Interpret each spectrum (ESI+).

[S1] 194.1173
58.0658|19 [C3H8N+]; 107.0492|5 [C7H7O+ (loss of C4H9NO)]; 112.9664|3; 135.0440|66 [C8H7O2+ (loss of C3H9N)];
179.8004|3; 179.8166|3; 194.1173|100 [C11H16NO2+ (precursor)]
ID: Tentatively (4-carboxyphenyl)methyl-trimethylazanium, C[N+](C)(C)Cc1ccc(C(=O)O)cc1 (C11H16NO2, [M]+). Retention time: 8.6 min.
Chance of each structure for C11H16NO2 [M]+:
  (4-carboxyphenyl)methyl-trimethylazanium, C[N+](C)(C)Cc1ccc(C(=O)O)cc1: 0.58
  (3-carboxyphenyl)methyl-trimethylazanium, C[N+](C)(C)Cc1cccc(C(=O)O)c1: 0.06
  something else: 0.36

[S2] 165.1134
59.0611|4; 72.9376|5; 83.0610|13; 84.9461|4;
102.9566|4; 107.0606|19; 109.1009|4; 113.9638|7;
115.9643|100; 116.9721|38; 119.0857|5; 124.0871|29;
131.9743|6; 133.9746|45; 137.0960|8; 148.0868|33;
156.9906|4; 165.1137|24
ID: Tentative composition C8H13N4+. Much of the strong signal is not assigned to this ion. Retention time: 8.0 min.

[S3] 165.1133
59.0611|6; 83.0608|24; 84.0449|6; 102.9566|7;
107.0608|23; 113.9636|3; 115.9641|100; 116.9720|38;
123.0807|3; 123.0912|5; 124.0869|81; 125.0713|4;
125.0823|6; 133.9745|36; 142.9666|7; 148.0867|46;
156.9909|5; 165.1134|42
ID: Tentative composition C8H13N4+. Retention time: 9.0 min.

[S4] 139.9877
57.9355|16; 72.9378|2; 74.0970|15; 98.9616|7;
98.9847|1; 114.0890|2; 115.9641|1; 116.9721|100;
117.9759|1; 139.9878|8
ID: Reads as inorganic or metal-containing ion. Retention time: 8.6 min.

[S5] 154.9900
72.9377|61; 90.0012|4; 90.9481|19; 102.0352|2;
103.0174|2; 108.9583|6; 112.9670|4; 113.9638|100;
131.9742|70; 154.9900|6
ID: Reads as inorganic or metal-containing ion. Retention time: 8.6 min.

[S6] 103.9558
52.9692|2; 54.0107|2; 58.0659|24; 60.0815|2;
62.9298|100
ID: Reads as inorganic or metal-containing ion. A better scan would help confirm this. Retention time: 8.7 min.

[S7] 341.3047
55.0550|7 [C4H7+]; 57.0343|18 [C3H5O+]; 57.0706|61 [C4H9+]; 67.0549|19 [C5H7+];
69.0707|13 [C5H9+]; 71.0863|46 [C5H11+]; 81.0706|14 [C6H9+]; 83.0861|16 [C6H11+];
85.1016|29 [C6H13+]; 95.0860|29 [C7H11+]; 97.1016|8 [C7H13+]; 109.1014|14 [C8H13+];
171.9794|7; 175.0340|6; 225.2386|7; 341.3045|100 [C21H41O3+ (precursor)]
ID: Probably MG 18:0, C21H42O4, as [M+H-H2O]+. Retention time: 8.4 min.

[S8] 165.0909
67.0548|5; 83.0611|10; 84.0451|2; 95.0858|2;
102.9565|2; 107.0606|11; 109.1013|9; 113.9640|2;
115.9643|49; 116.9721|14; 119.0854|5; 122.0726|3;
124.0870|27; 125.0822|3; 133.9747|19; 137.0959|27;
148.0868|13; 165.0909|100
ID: Tentative composition C10H13O2+. Retention time: 8.7 min.

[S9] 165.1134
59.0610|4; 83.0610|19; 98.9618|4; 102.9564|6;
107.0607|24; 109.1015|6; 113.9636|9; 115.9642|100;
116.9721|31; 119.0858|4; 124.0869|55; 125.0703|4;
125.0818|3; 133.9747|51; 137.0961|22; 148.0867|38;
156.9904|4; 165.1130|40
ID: Tentative composition C8H13N4+. Retention time: 8.5 min.

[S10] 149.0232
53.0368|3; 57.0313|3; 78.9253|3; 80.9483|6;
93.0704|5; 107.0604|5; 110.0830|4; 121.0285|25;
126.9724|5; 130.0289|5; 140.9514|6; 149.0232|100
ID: Tentative composition C8H5O3+. Retention time: 8.6 min.

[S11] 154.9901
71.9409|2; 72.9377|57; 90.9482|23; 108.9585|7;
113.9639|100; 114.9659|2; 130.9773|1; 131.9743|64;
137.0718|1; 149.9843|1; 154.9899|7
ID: Reads as inorganic or metal-containing ion. Retention time: 8.0 min.

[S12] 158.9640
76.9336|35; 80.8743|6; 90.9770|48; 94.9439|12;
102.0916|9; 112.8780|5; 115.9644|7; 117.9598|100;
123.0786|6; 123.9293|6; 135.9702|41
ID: Reads as inorganic or metal-containing ion. Retention time: 8.2 min.

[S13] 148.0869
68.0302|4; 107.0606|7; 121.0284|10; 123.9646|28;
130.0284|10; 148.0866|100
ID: Composition C8H10N3+; not identified further. A better scan would help confirm this. Retention time: 8.6 min.

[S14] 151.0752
67.0549|7 [C5H7+ (loss of C4H4O2)]; 68.9433|3; 81.0705|3 [C6H9+ (loss of C3H2O2)]; 87.0044|7;
88.0047|14; 95.0860|21 [C7H11+ (loss of C2O2)]; 97.0100|13; 105.0701|5 [C8H9+ (loss of CH2O2)];
108.0575|2; 110.0844|2; 111.0205|12; 113.9642|2;
115.9646|4; 123.0806|28 [C8H11O+ (loss of CO)]; 131.9745|2; 133.9748|3;
138.9801|2; 151.0753|100 [C9H11O2+ (precursor)]
ID: Composition C9H11O2+; not identified further. A better scan would help confirm this. Retention time: 8.2 min.

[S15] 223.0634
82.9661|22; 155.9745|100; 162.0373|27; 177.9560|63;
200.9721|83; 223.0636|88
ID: Reads as inorganic or metal-containing ion. A better scan would help confirm this. Retention time: 8.8 min.

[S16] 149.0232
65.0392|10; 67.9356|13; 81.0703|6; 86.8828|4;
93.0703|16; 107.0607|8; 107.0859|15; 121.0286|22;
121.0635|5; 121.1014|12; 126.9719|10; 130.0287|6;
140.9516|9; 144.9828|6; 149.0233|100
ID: Tentative composition C8H5O3+. Retention time: 8.1 min.

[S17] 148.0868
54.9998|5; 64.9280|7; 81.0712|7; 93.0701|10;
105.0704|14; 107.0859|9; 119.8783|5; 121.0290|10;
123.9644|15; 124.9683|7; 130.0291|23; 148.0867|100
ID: Composition C8H10N3+; not identified further. A better scan would help confirm this. Retention time: 8.1 min.

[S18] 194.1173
58.0659|19 [C3H8N+]; 75.0011|2; 82.9466|2; 93.0703|2;
95.0860|6 [C7H11+ (loss of C4H5NO2)]; 107.0493|3 [C7H7O+ (loss of C4H9NO)]; 107.0855|3 [C8H11+ (loss of C3H5NO2)]; 109.1013|3 [C8H13+ (loss of C3H3NO2)];
135.0440|63 [C8H7O2+ (loss of C3H9N)]; 135.1165|3 [C10H15+ (loss of CHNO2)]; 167.0695|3; 175.1473|4;
194.1173|100 [C11H16NO2+ (precursor)]
ID: Tentatively (4-carboxyphenyl)methyl-trimethylazanium, C[N+](C)(C)Cc1ccc(C(=O)O)cc1 (C11H16NO2, [M]+). Retention time: 8.1 min.
Chance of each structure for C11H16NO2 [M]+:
  (4-carboxyphenyl)methyl-trimethylazanium, C[N+](C)(C)Cc1ccc(C(=O)O)cc1: 0.56
  (3-carboxyphenyl)methyl-trimethylazanium, C[N+](C)(C)Cc1cccc(C(=O)O)c1: 0.06
  something else: 0.38

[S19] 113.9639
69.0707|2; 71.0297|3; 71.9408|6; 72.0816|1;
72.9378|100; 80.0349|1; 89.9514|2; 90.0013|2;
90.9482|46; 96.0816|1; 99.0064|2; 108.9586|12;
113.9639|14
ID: Probably not a sample metabolite as such: iron adduct ion, FeC2H4NO+. Retention time: 8.2 min.

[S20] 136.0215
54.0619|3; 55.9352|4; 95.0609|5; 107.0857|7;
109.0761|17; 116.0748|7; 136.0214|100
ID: Unassigned. Retention time: 8.8 min.

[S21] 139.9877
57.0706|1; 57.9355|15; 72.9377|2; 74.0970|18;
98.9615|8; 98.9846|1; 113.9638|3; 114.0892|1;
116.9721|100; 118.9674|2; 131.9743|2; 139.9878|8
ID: Reads as inorganic or metal-containing ion. Retention time: 8.1 min.

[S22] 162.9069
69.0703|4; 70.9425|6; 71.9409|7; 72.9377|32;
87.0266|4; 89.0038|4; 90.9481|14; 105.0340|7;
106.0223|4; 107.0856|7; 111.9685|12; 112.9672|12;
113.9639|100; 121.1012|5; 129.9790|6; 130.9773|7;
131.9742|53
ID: Reads as inorganic or metal-containing ion. Retention time: 8.1 min.

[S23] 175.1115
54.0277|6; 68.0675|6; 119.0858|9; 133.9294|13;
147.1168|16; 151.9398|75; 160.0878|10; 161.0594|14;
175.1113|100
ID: Tentative composition C12H15O+. Retention time: 8.2 min.

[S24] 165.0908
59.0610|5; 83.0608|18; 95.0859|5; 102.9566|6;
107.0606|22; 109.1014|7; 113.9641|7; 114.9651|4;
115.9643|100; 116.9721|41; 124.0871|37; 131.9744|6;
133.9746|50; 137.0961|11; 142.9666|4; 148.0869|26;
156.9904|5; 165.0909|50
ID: Tentative composition C10H13O2+. Much of the strong signal is not assigned to this ion. Retention time: 8.2 min.

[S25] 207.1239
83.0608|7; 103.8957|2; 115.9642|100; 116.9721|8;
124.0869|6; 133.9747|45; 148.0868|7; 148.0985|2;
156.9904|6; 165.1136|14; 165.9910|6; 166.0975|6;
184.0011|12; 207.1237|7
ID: Composition C10H15N4O+; not identified further. A better scan would help confirm this. Much of the strong signal is not assigned to this ion. Retention time: 8.7 min.

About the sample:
Sample origin: Rattus norvegicus
Instrument: Q Exactive
Study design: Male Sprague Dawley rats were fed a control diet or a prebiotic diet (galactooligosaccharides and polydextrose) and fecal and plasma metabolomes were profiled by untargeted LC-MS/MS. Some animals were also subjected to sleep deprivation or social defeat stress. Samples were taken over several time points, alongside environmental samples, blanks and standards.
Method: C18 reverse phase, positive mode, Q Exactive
Treatment: control diet
Latitude and longitude as deposited: 42.06 N, 87.67 W
Strain: Sprague Dawley
Extract: methanol-water methanol-water (1:1)
Time: time point 2
Material: feces
Dataset: ONR Primary - Stool and Plasma
Keywords: ONR, GNPS, Metabolomics, Rat, Feces, Blood
